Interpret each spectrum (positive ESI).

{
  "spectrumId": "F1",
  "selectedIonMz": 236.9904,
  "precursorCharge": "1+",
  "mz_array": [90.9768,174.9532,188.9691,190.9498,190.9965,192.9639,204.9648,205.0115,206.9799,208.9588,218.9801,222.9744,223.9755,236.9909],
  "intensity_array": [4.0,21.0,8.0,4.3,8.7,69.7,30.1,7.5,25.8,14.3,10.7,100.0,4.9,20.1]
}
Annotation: Likely inorganic or metal-containing ion. tR 5.7 min.

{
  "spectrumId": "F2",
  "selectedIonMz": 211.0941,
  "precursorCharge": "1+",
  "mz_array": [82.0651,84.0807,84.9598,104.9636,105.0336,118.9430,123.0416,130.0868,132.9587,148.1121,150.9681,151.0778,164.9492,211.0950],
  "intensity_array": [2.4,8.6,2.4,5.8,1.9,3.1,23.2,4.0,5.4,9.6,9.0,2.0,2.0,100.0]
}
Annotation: Unassigned. tR 5.7 min.

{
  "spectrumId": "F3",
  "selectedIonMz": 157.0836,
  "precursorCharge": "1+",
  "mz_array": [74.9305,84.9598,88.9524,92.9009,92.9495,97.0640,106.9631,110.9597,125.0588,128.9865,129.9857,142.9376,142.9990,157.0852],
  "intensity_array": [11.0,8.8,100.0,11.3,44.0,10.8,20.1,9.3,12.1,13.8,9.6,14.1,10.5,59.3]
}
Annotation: Not annotated. tR 5.7 min.

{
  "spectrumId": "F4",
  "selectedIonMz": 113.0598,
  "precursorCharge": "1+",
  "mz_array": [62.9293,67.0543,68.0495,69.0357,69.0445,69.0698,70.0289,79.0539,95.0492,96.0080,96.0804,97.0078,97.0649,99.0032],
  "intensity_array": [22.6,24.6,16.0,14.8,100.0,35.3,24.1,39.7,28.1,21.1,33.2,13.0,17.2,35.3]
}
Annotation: Ion C6H9O2+, likely [M+H]+ of C6H8O2; structure open. tR 5.7 min.

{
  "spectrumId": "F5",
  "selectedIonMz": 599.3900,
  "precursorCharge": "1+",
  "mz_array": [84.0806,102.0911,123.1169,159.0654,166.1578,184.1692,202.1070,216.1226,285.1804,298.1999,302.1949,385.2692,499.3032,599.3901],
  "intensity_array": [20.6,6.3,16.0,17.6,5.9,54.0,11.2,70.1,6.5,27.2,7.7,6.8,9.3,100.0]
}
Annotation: Best ion formula, uncertain: C31H55N2O9+. tR 5.7 min.
Fragment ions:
  599.3901 precursor
  385.2692 C20H37N2O5+
  302.1949 C15H28NO5+
  285.1804 C14H25N2O4+
  216.1226 C10H18NO4+
  202.1070 C9H16NO4+
  184.1692 C11H22NO+
  159.0654 C7H11O4+
  123.1169 C9H15+
  102.0911 C5H12NO+
  84.0806 C5H10N+

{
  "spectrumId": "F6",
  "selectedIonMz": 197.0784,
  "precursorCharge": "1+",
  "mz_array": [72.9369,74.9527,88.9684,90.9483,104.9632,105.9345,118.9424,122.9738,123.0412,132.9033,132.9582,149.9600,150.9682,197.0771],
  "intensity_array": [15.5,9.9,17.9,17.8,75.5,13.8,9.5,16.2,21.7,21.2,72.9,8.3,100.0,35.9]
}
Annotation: Likely inorganic or metal-containing ion. tR 5.7 min.

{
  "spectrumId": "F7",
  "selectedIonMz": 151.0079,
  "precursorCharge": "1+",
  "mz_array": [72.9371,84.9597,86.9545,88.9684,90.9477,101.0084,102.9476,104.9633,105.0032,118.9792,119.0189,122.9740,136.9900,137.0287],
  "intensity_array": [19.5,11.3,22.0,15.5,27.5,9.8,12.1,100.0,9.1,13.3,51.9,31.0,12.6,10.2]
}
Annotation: Likely inorganic or metal-containing ion. tR 5.7 min.

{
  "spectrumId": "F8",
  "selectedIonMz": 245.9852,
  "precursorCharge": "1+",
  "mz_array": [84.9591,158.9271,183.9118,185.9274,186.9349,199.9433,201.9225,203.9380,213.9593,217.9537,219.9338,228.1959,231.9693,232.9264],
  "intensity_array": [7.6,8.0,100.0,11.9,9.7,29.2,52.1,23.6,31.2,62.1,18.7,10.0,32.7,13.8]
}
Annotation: Likely inorganic or metal-containing ion. tR 5.7 min.

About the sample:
Source: Mus musculus
Acquired on: Q Exactive HF
Study design: Metabolomic profiling of mouse pancreatic islets exposed to inorganic arsenic and its metabolites to find metabolic pathways linked to impaired insulin secretion and diabetes.
Material: pancreatic islets
Dataset: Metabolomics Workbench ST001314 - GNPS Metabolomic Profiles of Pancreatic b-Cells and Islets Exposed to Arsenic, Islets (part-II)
